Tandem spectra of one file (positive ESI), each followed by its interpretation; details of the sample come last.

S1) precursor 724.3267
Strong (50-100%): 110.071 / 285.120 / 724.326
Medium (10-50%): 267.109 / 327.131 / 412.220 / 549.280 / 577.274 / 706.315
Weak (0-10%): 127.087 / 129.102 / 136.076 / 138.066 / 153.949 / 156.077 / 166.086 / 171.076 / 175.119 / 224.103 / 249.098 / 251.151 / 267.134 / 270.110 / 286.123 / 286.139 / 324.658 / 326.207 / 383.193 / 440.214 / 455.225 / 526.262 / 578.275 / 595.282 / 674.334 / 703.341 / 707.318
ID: Precursor loses H2O to 706.315. Low-mass fragments fit 156.077 C6H10N3O2+, 110.071 C5H8N3+. Often a marker: 110.071 (histidine immonium); isomers are possible. Tentative formulas, best first: C36H44F2N7O7+ (97% of fragment height); C39H43FN7O6+ (97% of fragment height). It comes off at 1.7 min.

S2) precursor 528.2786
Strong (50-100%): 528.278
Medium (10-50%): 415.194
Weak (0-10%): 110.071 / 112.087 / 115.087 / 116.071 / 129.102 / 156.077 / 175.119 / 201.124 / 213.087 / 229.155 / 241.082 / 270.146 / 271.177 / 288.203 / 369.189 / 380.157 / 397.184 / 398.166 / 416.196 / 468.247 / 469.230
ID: Likely formula C22H37N7O8 ([M+H]+, ion C22H38N7O8+). It comes off at 1.8 min.
Annotated peaks: 528.278 C22H38N7O8+ precursor | 469.230 C21H33N4O8+ (loss of CH5N3) | 415.194 C16H27N6O7+ (loss of C6H11NO) | 397.184 C16H25N6O6+ (loss of C6H13NO2) | 380.157 C16H22N5O6+ (loss of C6H16N2O2) | 288.203 C12H26N5O3+ | 271.177 C12H23N4O3+ | 241.082 C10H13N2O5+ | 229.155 C11H21N2O3+ | 201.124 C9H17N2O3+ | 156.077 C6H10N3O2+ | 116.071 C5H10NO2+ | 115.087 C5H11N2O+ | 110.071 C5H8N3+

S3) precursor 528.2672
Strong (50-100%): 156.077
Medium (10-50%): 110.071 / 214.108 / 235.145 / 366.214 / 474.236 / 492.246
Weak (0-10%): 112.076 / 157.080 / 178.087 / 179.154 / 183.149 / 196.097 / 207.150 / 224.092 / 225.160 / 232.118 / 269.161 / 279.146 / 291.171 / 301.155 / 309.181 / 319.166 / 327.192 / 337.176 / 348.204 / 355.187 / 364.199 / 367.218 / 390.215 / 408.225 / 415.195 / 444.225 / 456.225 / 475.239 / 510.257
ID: Likely formula C23H37N5O9 ([M+H]+, ion C23H38N5O9+). It comes off at 1.7 min.
Annotated peaks: 492.246 C23H34N5O7+ (loss of 2 H2O) | 474.236 C23H32N5O6+ (loss of 3 H2O) | 408.225 C19H30N5O5+ (loss of C4H8O4) | 366.214 C17H28N5O4+ (loss of C6H10O5) | 364.199 C17H26N5O4+ (loss of C6H12O5) | 337.176 C17H25N2O5+ (loss of C6H13N3O4) | 327.192 C16H27N2O5+ | 319.166 C17H23N2O4+ | 309.181 C16H25N2O4+ | 301.155 C17H21N2O3+ | 291.171 C16H23N2O3+ | 279.146 C13H19N4O3+ | 269.161 C12H21N4O3+ | 235.145 C13H19N2O2+ | 224.092 C11H14NO4+ | 214.108 C10H16NO4+ | 207.150 C12H19N2O+ | 156.077 C6H10N3O2+ | 112.076 C6H10NO+ | 110.071 C5H8N3+

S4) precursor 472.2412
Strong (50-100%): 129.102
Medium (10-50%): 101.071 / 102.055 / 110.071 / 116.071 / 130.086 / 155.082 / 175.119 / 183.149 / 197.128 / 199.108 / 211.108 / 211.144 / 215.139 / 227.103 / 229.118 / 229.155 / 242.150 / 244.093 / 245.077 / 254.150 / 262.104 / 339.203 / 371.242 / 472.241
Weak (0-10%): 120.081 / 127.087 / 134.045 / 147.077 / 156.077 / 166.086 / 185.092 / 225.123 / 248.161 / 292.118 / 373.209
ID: Tentative composition C20H34N5O8+. It comes off at 1.6 min.
Annotated peaks: 472.241 C20H34N5O8+ precursor | 373.209 C16H29N4O6+ (loss of C4H5NO2) | 371.242 C18H33N3O5+• | 292.118 C15H18NO5+ (loss of C5H16N4O3) | 262.104 C9H16N3O6+ | 254.150 C12H20N3O3+ | 248.161 C10H22N3O4+ | 245.077 C9H13N2O6+ | 244.093 C9H14N3O5+ | 242.150 C11H20N3O3+ | 229.155 C11H21N2O3+ | 229.118 C10H17N2O4+ | 227.103 C10H15N2O4+ | 225.123 C11H17N2O3+ | 215.139 C10H19N2O3+ | 211.144 C11H19N2O2+ | 211.108 C10H15N2O3+ | 199.108 C9H15N2O3+ | 197.128 C10H17N2O2+ | 185.092 C8H13N2O3+ | 183.149 C10H19N2O+ | 175.119 C6H15N4O2+ | 166.086 C9H12NO2+ | 156.077 C6H10N3O2+ | 155.082 C7H11N2O2+ | 147.077 C5H11N2O3+ | 134.045 C4H8NO4+ | 130.086 C6H12NO2+ | 129.102 C6H13N2O+ | 127.087 C6H11N2O+ | 116.071 C5H10NO2+ | 110.071 C5H8N3+ | 102.055 C4H8NO2+ | 101.071 C4H9N2O+

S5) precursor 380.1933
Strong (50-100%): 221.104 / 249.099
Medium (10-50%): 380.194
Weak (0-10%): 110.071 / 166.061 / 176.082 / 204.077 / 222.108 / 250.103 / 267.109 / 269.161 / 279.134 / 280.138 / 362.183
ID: Tentative composition C17H26N5O5+. It comes off at 1.7 min.
Annotated peaks: 380.194 C17H26N5O5+ precursor | 362.183 C17H24N5O4+ (loss of H2O) | 267.109 C11H15N4O4+ (loss of C6H11NO) | 249.099 C11H13N4O3+ (loss of C6H13NO2) | 221.104 C10H13N4O2+ (loss of C7H13NO3) | 176.082 C9H10N3O+ | 110.071 C5H8N3+

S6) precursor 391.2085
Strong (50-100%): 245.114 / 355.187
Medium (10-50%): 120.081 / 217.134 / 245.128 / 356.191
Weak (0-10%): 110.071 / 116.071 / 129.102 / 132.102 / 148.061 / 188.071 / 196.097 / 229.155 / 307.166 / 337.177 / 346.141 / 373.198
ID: Likely formula C17H30N2O8 ([M+H]+, ion C17H31N2O8+). Likely class: Carboxylic acids and derivatives. This scan alone may not settle the call. It comes off at 1.8 min.
Annotated peaks: 373.198 C17H29N2O7+ (loss of H2O) | 355.187 C17H27N2O6+ (loss of 2 H2O) | 245.128 C14H17N2O2+ (loss of C3H14O6) | 245.114 C10H17N2O5+ (loss of C7H14O3) | 229.155 C11H21N2O3+ (loss of C6H10O5) | 188.071 C11H10NO2+ | 148.061 C5H10NO4+

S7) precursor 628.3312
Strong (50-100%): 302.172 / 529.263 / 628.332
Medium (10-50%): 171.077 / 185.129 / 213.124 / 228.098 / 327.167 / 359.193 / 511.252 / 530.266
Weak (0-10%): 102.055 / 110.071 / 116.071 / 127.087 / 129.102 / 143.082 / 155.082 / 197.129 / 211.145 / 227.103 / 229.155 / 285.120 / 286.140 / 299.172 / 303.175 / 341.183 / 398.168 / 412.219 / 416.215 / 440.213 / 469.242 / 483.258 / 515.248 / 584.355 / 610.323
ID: Tentative composition C27H46N7O10+. It comes off at 1.9 min.
Annotated peaks: 628.332 C27H46N7O10+ precursor | 529.263 C22H37N6O9+ (loss of C5H9NO) | 515.248 C21H35N6O9+ (loss of C6H11NO) | 511.252 C22H35N6O8+ (loss of C5H11NO2) | 440.213 C19H30N5O7+ (loss of C8H16N2O3) | 416.215 C17H30N5O7+ | 398.168 C16H24N5O7+ | 341.183 C15H25N4O5+ | 327.167 C14H23N4O5+ | 299.172 C13H23N4O4+ | 285.120 C11H17N4O5+ | 229.155 C11H21N2O3+ | 228.098 C9H14N3O4+ | 227.103 C10H15N2O4+ | 213.124 C10H17N2O3+ | 211.145 C11H19N2O2+ | 197.129 C10H17N2O2+ | 185.129 C9H17N2O2+ | 171.077 C7H11N2O3+ | 155.082 C7H11N2O2+ | 143.082 C6H11N2O2+ | 129.102 C6H13N2O+ | 127.087 C6H11N2O+ | 116.071 C5H10NO2+ | 110.071 C5H8N3+ | 102.055 C4H8NO2+

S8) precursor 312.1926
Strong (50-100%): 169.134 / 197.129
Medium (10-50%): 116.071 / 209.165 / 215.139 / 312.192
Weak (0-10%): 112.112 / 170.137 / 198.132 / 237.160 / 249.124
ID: Tentatively Pro-Val-Pro, CC(C)C(NC(=O)C1CCCN1)C(=O)N1CCCC1C(=O)O or a related isomer (C15H25N3O4, [M+H]+). Likely class: Carboxylic acids and derivatives. It comes off at 1.8 min.
Annotated peaks: 312.192 C15H26N3O4+ precursor | 215.139 C10H19N2O3+ (loss of C5H7NO) | 209.165 C12H21N2O+ (loss of C3H5NO3) | 197.129 C10H17N2O2+ (loss of C5H9NO2) | 169.134 C9H17N2O+ (loss of C6H9NO3) | 116.071 C5H10NO2+ (loss of C10H16N2O2)
Candidates for C15H25N3O4 [M+H]+, with the chance of each: 29% Pro-Val-Pro, CC(C)C(NC(=O)C1CCCN1)C(=O)N1CCCC1C(=O)O | 11% Val-pro-pro, CC(C)C(N)C(=O)N1CCCC1C(=O)N1CCCC1C(=O)O | 60% other

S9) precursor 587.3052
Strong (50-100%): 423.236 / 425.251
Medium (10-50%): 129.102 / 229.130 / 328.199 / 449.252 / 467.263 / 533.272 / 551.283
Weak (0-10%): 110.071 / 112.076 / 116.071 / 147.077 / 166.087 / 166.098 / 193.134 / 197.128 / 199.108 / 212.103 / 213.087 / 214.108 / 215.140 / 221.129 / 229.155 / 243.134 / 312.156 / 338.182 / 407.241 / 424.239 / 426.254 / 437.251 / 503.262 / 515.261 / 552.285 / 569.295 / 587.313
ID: Tentatively Mizagliflozin, Cc1cc(OCCCNCC(C)(C)C(N)=O)ccc1Cc1c(OC2OC(CO)C(O)C(O)C2O)n[nH]c1C(C)C or a related isomer (C28H44N4O8, [M+Na]+). It comes off at 1.7 min.
Annotated peaks: 569.295 C28H42N4NaO7+ (loss of H2O) | 338.182 C14H28NO8+ | 328.199 C17H27N3NaO2+ | 312.156 C14H22N3O5+ | 243.134 C11H19N2O4+ | 229.130 C9H17N4O3+ | 221.129 C12H17N2O2+ | 213.087 C9H13N2O4+ | 212.103 C9H14N3O3+ | 197.128 C10H17N2O2+ | 193.134 C11H17N2O+ | 166.098 C8H12N3O+ | 129.102 C6H13N2O+ | 116.071 C5H10NO2+ | 110.071 C5H8N3+
Candidates for C28H44N4O8 [M+Na]+, with the chance of each: 62% Mizagliflozin, Cc1cc(OCCCNCC(C)(C)C(N)=O)ccc1Cc1c(OC2OC(CO)C(O)C(O)C2O)n[nH]c1C(C)C | 38% other

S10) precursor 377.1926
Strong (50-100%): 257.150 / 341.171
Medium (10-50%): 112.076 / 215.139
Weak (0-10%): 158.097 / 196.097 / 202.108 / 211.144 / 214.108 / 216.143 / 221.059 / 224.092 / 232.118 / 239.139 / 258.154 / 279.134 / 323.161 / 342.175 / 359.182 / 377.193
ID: Likely formula C16H28N2O8 ([M+H]+, ion C16H29N2O8+). It comes off at 1.8 min.
Annotated peaks: 377.193 C16H29N2O8+ precursor | 359.182 C16H27N2O7+ (loss of H2O) | 341.171 C16H25N2O6+ (loss of 2 H2O) | 279.134 C14H19N2O4+ (loss of C2H10O4) | 257.150 C12H21N2O4+ (loss of C4H8O4) | 232.118 C10H18NO5+ (loss of C6H11NO3) | 215.139 C10H19N2O3+ (loss of C6H10O5) | 211.144 C11H19N2O2+ (loss of C5H10O6) | 202.108 C9H16NO4+ (loss of C7H13NO4) | 158.097 C11H12N+ | 112.076 C6H10NO+

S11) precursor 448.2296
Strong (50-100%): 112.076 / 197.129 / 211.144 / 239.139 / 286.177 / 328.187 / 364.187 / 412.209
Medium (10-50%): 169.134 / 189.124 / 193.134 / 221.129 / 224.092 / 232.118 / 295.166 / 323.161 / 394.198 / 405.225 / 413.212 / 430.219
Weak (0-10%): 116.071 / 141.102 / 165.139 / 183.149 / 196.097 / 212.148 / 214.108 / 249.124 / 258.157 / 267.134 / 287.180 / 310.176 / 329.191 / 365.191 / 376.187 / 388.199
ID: Tentative composition C19H34N3O9+. This scan alone may not settle the call. It comes off at 1.7 min.
Annotated peaks: 430.219 C19H32N3O8+ (loss of H2O) | 412.209 C19H30N3O7+ (loss of 2 H2O) | 394.198 C19H28N3O6+ (loss of 3 H2O) | 376.187 C19H26N3O5+ (loss of H8O4) | 364.187 C18H26N3O5+ (loss of CH8O4) | 328.187 C15H26N3O5+ (loss of C4H8O4) | 323.161 C16H23N2O5+ (loss of C3H11NO4) | 310.176 C15H24N3O4+ (loss of C4H10O5) | 295.166 C15H23N2O4+ (loss of C4H11NO5) | 286.177 C13H24N3O4+ (loss of C6H10O5) | 267.134 C13H19N2O4+ (loss of C6H15NO5) | 239.139 C12H19N2O3+ | 232.118 C10H18NO5+ | 224.092 C11H14NO4+ | 221.129 C12H17N2O2+ | 214.108 C10H16NO4+ | 211.144 C11H19N2O2+ | 197.129 C10H17N2O2+ | 196.097 C10H14NO3+ | 193.134 C11H17N2O+ | 189.124 C8H17N2O3+ | 183.149 C10H19N2O+ | 169.134 C9H17N2O+ | 165.139 C10H17N2+ | 141.102 C7H13N2O+ | 116.071 C5H10NO2+ | 112.076 C6H10NO+

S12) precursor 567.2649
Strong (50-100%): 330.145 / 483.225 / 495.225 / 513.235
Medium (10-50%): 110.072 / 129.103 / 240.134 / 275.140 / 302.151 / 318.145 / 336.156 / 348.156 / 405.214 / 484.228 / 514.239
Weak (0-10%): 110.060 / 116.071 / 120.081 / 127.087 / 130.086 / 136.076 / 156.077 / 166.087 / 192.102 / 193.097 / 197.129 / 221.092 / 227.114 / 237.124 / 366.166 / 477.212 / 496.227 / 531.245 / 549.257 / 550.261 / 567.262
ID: Low-mass fragments fit 166.087 C9H12NO2+, 156.077 C6H10N3O2+, 130.086 C6H12NO2+, 129.103 C6H13N2O+, 116.071 C5H10NO2+, 110.072 C5H8N3+, 110.060 C6H8NO+. Often a marker: 110.072 (histidine immonium); isomers are possible. It comes off at 1.9 min.

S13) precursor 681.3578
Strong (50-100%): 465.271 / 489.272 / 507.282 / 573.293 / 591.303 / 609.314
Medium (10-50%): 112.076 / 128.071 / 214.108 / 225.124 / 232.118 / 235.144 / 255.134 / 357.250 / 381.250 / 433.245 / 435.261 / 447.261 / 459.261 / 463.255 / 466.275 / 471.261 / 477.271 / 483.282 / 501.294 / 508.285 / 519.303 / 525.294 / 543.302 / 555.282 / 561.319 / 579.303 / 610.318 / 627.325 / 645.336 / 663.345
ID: Tentative composition C30H49N8O10+. This scan alone may not settle the call. It comes off at 1.8 min.
Annotated peaks: 663.345 C30H47N8O9+ (loss of H2O) | 645.336 C30H45N8O8+ (loss of 2 H2O) | 627.325 C30H43N8O7+ (loss of 3 H2O) | 543.302 C25H43N4O9+ (loss of C5H6N4O) | 507.282 C25H39N4O7+ (loss of C5H10N4O3) | 501.294 C24H37N8O4+ (loss of C6H12O6) | 435.261 C22H35N4O5+ | 255.134 C12H19N2O4+ | 235.144 C13H19N2O2+ | 232.118 C10H18NO5+ | 225.124 C11H17N2O3+ | 214.108 C10H16NO4+ | 128.071 C6H10NO2+ | 112.076 C6H10NO+

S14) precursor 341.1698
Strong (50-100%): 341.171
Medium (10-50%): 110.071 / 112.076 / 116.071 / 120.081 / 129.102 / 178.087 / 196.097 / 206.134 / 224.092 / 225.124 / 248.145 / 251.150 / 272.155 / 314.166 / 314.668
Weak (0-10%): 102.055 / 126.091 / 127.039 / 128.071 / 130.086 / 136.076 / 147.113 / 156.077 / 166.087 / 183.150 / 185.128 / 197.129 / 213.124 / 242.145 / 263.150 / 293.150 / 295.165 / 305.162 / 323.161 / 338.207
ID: Likely formula C16H24N2O6 ([M+H]+, ion C16H25N2O6+). This scan alone may not settle the call. It comes off at 1.8 min.
Annotated peaks: 341.171 C16H25N2O6+ precursor | 323.161 C16H23N2O5+ (loss of H2O) | 295.165 C15H23N2O4+ (loss of CH2O2) | 293.150 C15H21N2O4+ (loss of CH4O2) | 263.150 C12H23O6+ (loss of C4H2N2) | 225.124 C11H17N2O3+ (loss of C5H8O3) | 224.092 C11H14NO4+ (loss of C5H11NO2) | 213.124 C10H17N2O3+ (loss of C6H8O3) | 197.129 C10H17N2O2+ (loss of C6H8O4) | 196.097 C10H14NO3+ (loss of C6H11NO3) | 185.128 C9H17N2O2+ (loss of C7H8O4) | 183.150 C10H19N2O+ (loss of C6H6O5) | 178.087 C10H12NO2+ (loss of C6H13NO4) | 166.087 C9H12NO2+ (loss of C7H13NO4) | 147.113 C6H15N2O2+ (loss of C10H10O4) | 136.076 C8H10NO+ | 130.086 C6H12NO2+ | 129.102 C6H13N2O+ | 128.071 C6H10NO2+ | 127.039 C6H7O3+ | 126.091 C7H12NO+ | 116.071 C5H10NO2+ | 112.076 C6H10NO+ | 102.055 C4H8NO2+

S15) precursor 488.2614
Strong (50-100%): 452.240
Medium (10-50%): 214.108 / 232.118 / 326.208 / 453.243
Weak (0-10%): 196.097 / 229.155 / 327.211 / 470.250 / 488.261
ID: Tentative composition C22H38N3O9+. This scan alone may not settle the call. It comes off at 1.6 min.
Annotated peaks: 488.261 C22H38N3O9+ precursor | 470.250 C22H36N3O8+ (loss of H2O) | 452.240 C22H34N3O7+ (loss of 2 H2O) | 326.208 C16H28N3O4+ (loss of C6H10O5) | 232.118 C10H18NO5+ | 229.155 C11H21N2O3+ | 214.108 C10H16NO4+

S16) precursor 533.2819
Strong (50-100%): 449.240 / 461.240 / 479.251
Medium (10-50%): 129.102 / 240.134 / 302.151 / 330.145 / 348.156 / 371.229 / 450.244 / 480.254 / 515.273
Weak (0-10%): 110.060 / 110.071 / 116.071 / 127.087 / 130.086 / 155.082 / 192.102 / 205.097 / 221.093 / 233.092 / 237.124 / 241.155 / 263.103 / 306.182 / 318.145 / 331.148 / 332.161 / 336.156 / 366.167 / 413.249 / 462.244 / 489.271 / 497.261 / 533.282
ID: Precursor loses H2O to 515.273, 3 H2O to 479.251, C6H10O5 to 371.229. Low-mass fragments fit 129.102 C6H13N2O+, 110.071 C5H8N3+, 110.060 C6H8NO+. It comes off at 1.6 min.

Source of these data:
Organism or sample type: Rhodococcus sp. OK302
MS platform: Q Exactive
Preparation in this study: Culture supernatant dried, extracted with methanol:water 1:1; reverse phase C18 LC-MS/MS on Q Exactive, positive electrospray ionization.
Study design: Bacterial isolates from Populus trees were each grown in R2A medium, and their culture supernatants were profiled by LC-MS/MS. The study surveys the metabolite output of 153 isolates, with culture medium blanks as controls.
Sample metadata: strain: Rhodococcus sp. OK302; material: culture supernatant; method: C18 reverse phase, positive mode, Q Exactive; medium: R2A; extract: methanol-water (1:1)
Data set: Populus trees 153 microbial isolates
